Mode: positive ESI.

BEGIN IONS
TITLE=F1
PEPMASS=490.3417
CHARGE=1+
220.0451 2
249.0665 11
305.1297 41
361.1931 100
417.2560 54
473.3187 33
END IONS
Ion formula probably C29H49NO3P+. tR 854 s.
Chance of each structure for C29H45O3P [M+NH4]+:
  bis(2,4-ditert-butylphenyl) methyl phosphite, COP(Oc1ccc(C(C)(C)C)cc1C(C)(C)C)Oc1ccc(C(C)(C)C)cc1C(C)(C)C, p=0.30
  CC(C)(C)c1ccc(OP(C)(=O)Oc2ccc(C(C)(C)C)cc2C(C)(C)C)c(C(C)(C)C)c1, p=0.11
  other, p=0.59
Fragment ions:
  473.3187 = C29H46O3P+ (NH3 lost)
  417.2560 = C25H38O3P+ (C4H11N lost)
  361.1931 = C21H30O3P+
  305.1297 = C17H22O3P+
  249.0665 = C13H14O3P+

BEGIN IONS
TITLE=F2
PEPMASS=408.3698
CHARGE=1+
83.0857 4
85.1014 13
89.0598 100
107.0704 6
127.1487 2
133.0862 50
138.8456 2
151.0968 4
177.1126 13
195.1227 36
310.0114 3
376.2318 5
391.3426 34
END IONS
Tentatively 2-[2-[2-(2-tetradecoxyethoxy)ethoxy]ethoxy]ethanol, CCCCCCCCCCCCCCOCCOCCOCCOCCO or a related isomer (C22H46O5, [M+NH4]+). Class: Organooxygen compounds. tR 828 s.
Chance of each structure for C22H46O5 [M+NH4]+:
  2-[2-[2-(2-tetradecoxyethoxy)ethoxy]ethoxy]ethanol, CCCCCCCCCCCCCCOCCOCCOCCOCCO, p=0.68
  other, p=0.32
Fragment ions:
  391.3426 = C22H47O5+ (NH3 lost)
  195.1227 = C8H19O5+
  107.0704 = C4H11O3+
  85.1014 = C6H13+

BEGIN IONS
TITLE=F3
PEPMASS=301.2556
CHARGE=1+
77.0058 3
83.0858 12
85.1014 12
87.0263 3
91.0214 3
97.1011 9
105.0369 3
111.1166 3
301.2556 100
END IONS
Ion formula C18H37OS+; adduct and structure open. A better scan would help confirm this. tR 835 s.
Fragment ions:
  301.2556 = C18H37OS+ precursor
  111.1166 = C8H15+
  105.0369 = C4H9OS+
  97.1011 = C7H13+
  91.0214 = C3H7OS+
  87.0263 = C4H7S+
  85.1014 = C6H13+
  83.0858 = C6H11+
  77.0058 = C2H5OS+

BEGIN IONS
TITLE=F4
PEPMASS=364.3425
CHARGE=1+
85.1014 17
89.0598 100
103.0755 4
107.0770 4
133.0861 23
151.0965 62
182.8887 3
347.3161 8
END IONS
Tentatively 2-[2-(2-tetradecoxyethoxy)ethoxy]ethanol, CCCCCCCCCCCCCCOCCOCCOCCO or a related isomer (C20H42O4, [M+NH4]+). tR 830 s.
Chance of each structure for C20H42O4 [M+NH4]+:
  2-[2-(2-tetradecoxyethoxy)ethoxy]ethanol, CCCCCCCCCCCCCCOCCOCCOCCO, p=0.61
  other, p=0.39
Fragment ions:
  347.3161 = C20H43O4+ (NH3 lost)
  151.0965 = C6H15O4+
  103.0755 = C5H11O2+
  85.1014 = C6H13+

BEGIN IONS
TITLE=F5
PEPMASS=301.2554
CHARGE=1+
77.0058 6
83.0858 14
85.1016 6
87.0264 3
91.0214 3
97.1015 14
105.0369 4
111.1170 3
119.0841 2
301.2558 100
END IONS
Ion formula C18H37OS+; adduct and structure open. A better scan would help confirm this. tR 829 s.
Fragment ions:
  301.2558 = C18H37OS+ precursor
  111.1170 = C8H15+
  105.0369 = C4H9OS+
  97.1015 = C7H13+
  91.0214 = C3H7OS+
  87.0264 = C4H7S+
  85.1016 = C6H13+
  83.0858 = C6H11+
  77.0058 = C2H5OS+

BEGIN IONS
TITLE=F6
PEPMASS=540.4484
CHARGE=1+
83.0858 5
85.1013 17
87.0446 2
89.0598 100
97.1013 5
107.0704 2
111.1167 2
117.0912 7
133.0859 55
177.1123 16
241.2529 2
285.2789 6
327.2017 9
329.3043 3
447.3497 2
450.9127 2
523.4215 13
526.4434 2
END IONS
Tentatively CCCCCCCCCCCCCCOCCOCCOCCOCCOCCOCCOCCO or a related isomer (C28H58O8, [M+NH4]+). tR 825 s.
Chance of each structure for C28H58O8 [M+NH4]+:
  CCCCCCCCCCCCCCOCCOCCOCCOCCOCCOCCOCCO, p=0.52
  other, p=0.48
Fragment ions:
  523.4215 = C28H59O8+ (NH3 lost)
  327.2017 = C14H31O8+
  285.2789 = C18H37O2+
  117.0912 = C6H13O2+
  97.1013 = C7H13+
  85.1013 = C6H13+
  83.0858 = C6H11+

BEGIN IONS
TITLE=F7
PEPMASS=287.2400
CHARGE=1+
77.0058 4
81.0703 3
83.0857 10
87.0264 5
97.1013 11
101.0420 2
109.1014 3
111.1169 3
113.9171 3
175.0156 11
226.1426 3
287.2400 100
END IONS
C17H35OS+; most likely C17H34OS as [M+H]+. No structure assigned. A better scan would help confirm this. tR 841 s.
Fragment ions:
  287.2400 = C17H35OS+ precursor
  111.1169 = C8H15+
  109.1014 = C8H13+
  101.0420 = C5H9S+
  97.1013 = C7H13+
  87.0264 = C4H7S+
  83.0857 = C6H11+
  81.0703 = C6H9+
  77.0058 = C2H5OS+

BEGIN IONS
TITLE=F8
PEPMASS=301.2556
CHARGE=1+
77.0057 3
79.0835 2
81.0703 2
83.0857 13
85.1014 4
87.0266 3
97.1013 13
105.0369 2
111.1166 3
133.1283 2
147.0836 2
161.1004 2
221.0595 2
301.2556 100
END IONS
Ion formula C18H37OS+; adduct and structure open. A better scan would help confirm this. tR 840 s.
Fragment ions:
  301.2556 = C18H37OS+ precursor
  161.1004 = C8H17OS+
  147.0836 = C7H15OS+
  111.1166 = C8H15+
  105.0369 = C4H9OS+
  97.1013 = C7H13+
  87.0266 = C4H7S+
  85.1014 = C6H13+
  83.0857 = C6H11+
  81.0703 = C6H9+
  77.0057 = C2H5OS+

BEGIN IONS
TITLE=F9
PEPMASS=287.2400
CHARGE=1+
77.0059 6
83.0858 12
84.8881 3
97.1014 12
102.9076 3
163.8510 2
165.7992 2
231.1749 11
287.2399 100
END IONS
C17H35OS+; most likely C17H34OS as [M+H]+. No structure assigned. A better scan would help confirm this. tR 834 s.
Fragment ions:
  287.2399 = C17H35OS+ precursor
  97.1014 = C7H13+
  83.0858 = C6H11+
  77.0059 = C2H5OS+

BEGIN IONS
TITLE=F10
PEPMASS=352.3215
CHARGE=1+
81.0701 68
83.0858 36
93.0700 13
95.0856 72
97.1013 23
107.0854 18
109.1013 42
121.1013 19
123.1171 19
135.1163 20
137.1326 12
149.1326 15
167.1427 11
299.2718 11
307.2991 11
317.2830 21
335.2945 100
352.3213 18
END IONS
C22H42NO2+; most likely C22H38O2 as [M+NH4]+. No structure assigned. tR 833 s.
Fragment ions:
  352.3213 = C22H42NO2+ precursor
  335.2945 = C22H39O2+ (NH3 lost)
  317.2830 = C22H37O+ (H2O + NH3 lost)
  307.2991 = C21H39O+ (CH3NO lost)
  299.2718 = C22H35+ (2 H2O + NH3 lost)
  167.1427 = C11H19O+
  149.1326 = C11H17+
  137.1326 = C10H17+
  135.1163 = C10H15+
  123.1171 = C9H15+
  121.1013 = C9H13+
  109.1013 = C8H13+
  107.0854 = C8H11+
  97.1013 = C7H13+
  95.0856 = C7H11+
  93.0700 = C7H9+
  83.0858 = C6H11+
  81.0701 = C6H9+

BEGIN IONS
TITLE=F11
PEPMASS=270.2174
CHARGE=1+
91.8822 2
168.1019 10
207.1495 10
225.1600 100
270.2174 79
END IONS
C14H28N3O2+; most likely C14H27N3O2 as [M+H]+. No structure assigned. tR 840 s.
Fragment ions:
  270.2174 = C14H28N3O2+ precursor
  225.1600 = C12H21N2O2+ (C2H7N lost)
  207.1495 = C12H19N2O+ (C2H9NO lost)
  168.1019 = C9H14NO2+

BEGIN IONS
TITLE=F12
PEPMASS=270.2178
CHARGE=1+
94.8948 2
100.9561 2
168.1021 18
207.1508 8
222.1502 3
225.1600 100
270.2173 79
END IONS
C14H28N3O2+; most likely C14H27N3O2 as [M+H]+. No structure assigned. tR 851 s.
Fragment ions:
  270.2173 = C14H28N3O2+ precursor
  225.1600 = C12H21N2O2+ (C2H7N lost)
  168.1021 = C9H14NO2+

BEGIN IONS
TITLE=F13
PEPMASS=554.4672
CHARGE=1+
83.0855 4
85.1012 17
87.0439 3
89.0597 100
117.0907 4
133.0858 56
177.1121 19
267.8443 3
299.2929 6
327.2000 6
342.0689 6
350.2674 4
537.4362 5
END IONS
Low-mass fragments fit 89.0597 C4H9O2+, 85.1012 C6H13+. Possible markers: 89.0597 (polyethylene glycol unit). tR 861 s.

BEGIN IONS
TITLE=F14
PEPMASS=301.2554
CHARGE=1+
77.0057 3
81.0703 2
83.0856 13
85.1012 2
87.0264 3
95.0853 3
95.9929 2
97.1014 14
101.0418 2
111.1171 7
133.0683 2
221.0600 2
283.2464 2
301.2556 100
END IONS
C18H37OS+; most likely C18H36OS as [M+H]+. No structure assigned. tR 846 s.
Fragment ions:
  301.2556 = C18H37OS+ precursor
  283.2464 = C18H35S+ (H2O lost)
  133.0683 = C6H13OS+
  111.1171 = C8H15+
  101.0418 = C5H9S+
  97.1014 = C7H13+
  95.0853 = C7H11+
  87.0264 = C4H7S+
  85.1012 = C6H13+
  83.0856 = C6H11+
  81.0703 = C6H9+
  77.0057 = C2H5OS+

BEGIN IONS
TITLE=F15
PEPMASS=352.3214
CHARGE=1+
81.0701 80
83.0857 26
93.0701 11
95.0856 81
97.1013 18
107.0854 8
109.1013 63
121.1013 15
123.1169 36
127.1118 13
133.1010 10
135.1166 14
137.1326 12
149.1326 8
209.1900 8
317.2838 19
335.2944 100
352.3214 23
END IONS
C22H42NO2+; most likely C22H38O2 as [M+NH4]+. No structure assigned. tR 827 s.
Fragment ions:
  352.3214 = C22H42NO2+ precursor
  335.2944 = C22H39O2+ (NH3 lost)
  317.2838 = C22H37O+ (H2O + NH3 lost)
  209.1900 = C14H25O+
  149.1326 = C11H17+
  137.1326 = C10H17+
  135.1166 = C10H15+
  133.1010 = C10H13+
  127.1118 = C8H15O+
  123.1169 = C9H15+
  121.1013 = C9H13+
  109.1013 = C8H13+
  107.0854 = C8H11+
  97.1013 = C7H13+
  95.0856 = C7H11+
  93.0701 = C7H9+
  83.0857 = C6H11+
  81.0701 = C6H9+

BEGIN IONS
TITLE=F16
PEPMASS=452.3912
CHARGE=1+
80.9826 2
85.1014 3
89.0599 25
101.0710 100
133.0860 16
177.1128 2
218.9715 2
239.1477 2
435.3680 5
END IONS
Ion formula C24H54NO6+; adduct and structure open. Much of the strong signal is not assigned to this ion. tR 832 s.

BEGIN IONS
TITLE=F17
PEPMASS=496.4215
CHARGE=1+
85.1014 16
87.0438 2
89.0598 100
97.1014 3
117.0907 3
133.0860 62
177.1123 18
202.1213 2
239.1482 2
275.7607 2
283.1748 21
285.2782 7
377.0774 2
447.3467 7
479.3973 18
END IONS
C26H58NO7+; most likely C26H54O7 as [M+NH4]+. No structure assigned. A better scan would help confirm this. tR 826 s.
Chance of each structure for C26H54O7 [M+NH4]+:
  3,6,9,12,15,18-Hexaoxadotriacontan-1-ol, CCCCCCCCCCCCCCOCCOCCOCCOCCOCCOCCO, p=0.28
  CCCCCCCCCCCCC(C)OCCOCCOCCOCCOCCOCCO (in silico), p=0.05
  other, p=0.67
Fragment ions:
  479.3973 = C26H55O7+ (NH3 lost)
  283.1748 = C12H27O7+
  85.1014 = C6H13+

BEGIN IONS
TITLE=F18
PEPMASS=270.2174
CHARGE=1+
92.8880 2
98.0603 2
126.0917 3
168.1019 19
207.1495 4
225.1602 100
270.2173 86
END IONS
C14H28N3O2+; most likely C14H27N3O2 as [M+H]+. No structure assigned. tR 845 s.
Fragment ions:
  270.2173 = C14H28N3O2+ precursor
  225.1602 = C12H21N2O2+ (C2H7N lost)
  168.1019 = C9H14NO2+

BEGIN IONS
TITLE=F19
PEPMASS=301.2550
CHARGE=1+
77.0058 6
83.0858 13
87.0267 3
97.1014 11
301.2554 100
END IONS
Ion formula probably C18H37OS+. tR 857 s.
Chance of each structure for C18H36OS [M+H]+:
  4-methyl-2-octylsulfinyl-1-propan-2-ylcyclohexane, CCCCCCCCS(=O)C1CC(C)CCC1C(C)C, p=0.20
  other, p=0.80
Fragment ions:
  301.2554 = C18H37OS+ precursor
  97.1014 = C7H13+
  87.0267 = C4H7S+
  83.0858 = C6H11+
  77.0058 = C2H5OS+

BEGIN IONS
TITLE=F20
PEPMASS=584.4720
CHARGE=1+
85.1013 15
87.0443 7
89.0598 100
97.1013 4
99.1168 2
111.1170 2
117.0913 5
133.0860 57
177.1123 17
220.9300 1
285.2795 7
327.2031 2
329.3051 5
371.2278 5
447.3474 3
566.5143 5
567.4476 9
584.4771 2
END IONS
Tentatively CCCCCCCCCCCCCCOCCOCCOCCOCCOCCOCCOCCOCCO or a related isomer (C30H62O9, [M+NH4]+). Class: Organooxygen compounds. tR 825 s.
Chance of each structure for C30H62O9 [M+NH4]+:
  CCCCCCCCCCCCCCOCCOCCOCCOCCOCCOCCOCCOCCO, p=0.65
  other, p=0.35
Fragment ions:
  584.4771 = C30H66NO9+ precursor
  567.4476 = C30H63O9+ (NH3 lost)
  371.2278 = C16H35O9+
  285.2795 = C18H37O2+
  177.1123 = C8H17O4+
  133.0860 = C6H13O3+
  117.0913 = C6H13O2+
  97.1013 = C7H13+
  89.0598 = C4H9O2+
  87.0443 = C4H7O2+
  85.1013 = C6H13+

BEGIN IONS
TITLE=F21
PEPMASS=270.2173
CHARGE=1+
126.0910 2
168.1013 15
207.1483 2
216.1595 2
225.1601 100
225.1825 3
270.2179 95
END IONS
C14H28N3O2+; most likely C14H27N3O2 as [M+H]+. No structure assigned. tR 827 s.
Fragment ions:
  270.2179 = C14H28N3O2+ precursor
  225.1601 = C12H21N2O2+ (C2H7N lost)
  168.1013 = C9H14NO2+

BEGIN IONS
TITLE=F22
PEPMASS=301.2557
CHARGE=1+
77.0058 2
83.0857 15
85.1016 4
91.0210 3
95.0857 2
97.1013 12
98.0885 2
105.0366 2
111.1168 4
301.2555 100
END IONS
Ion formula C18H37OS+; adduct and structure open. A better scan would help confirm this. tR 851 s.
Fragment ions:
  301.2555 = C18H37OS+ precursor
  111.1168 = C8H15+
  105.0366 = C4H9OS+
  97.1013 = C7H13+
  95.0857 = C7H11+
  91.0210 = C3H7OS+
  85.1016 = C6H13+
  83.0857 = C6H11+
  77.0058 = C2H5OS+

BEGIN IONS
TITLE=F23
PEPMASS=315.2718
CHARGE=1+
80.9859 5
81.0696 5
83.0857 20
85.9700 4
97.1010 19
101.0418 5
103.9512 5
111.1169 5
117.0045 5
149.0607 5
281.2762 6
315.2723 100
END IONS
Low-mass fragments fit 111.1169 C8H15+, 97.1010 C7H13+, 83.0857 C6H11+, 81.0696 C6H9+. tR 839 s.

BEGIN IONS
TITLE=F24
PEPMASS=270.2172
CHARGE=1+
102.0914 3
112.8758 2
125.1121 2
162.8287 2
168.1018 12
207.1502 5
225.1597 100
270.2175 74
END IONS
C14H28N3O2+; most likely C14H27N3O2 as [M+H]+. No structure assigned. tR 856 s.
Fragment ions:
  270.2175 = C14H28N3O2+ precursor
  225.1597 = C12H21N2O2+ (C2H7N lost)
  207.1502 = C12H19N2O+ (C2H9NO lost)
  168.1018 = C9H14NO2+

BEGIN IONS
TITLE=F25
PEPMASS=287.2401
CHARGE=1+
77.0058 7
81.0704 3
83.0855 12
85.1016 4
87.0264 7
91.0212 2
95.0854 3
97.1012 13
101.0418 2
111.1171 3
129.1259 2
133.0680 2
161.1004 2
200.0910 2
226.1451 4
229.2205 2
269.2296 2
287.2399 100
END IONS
C17H35OS+; most likely C17H34OS as [M+H]+. No structure assigned. tR 829 s.
Fragment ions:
  287.2399 = C17H35OS+ precursor
  269.2296 = C17H33S+ (H2O lost)
  161.1004 = C8H17OS+
  133.0680 = C6H13OS+
  111.1171 = C8H15+
  101.0418 = C5H9S+
  97.1012 = C7H13+
  95.0854 = C7H11+
  91.0212 = C3H7OS+
  87.0264 = C4H7S+
  85.1016 = C6H13+
  83.0855 = C6H11+
  81.0704 = C6H9+
  77.0058 = C2H5OS+
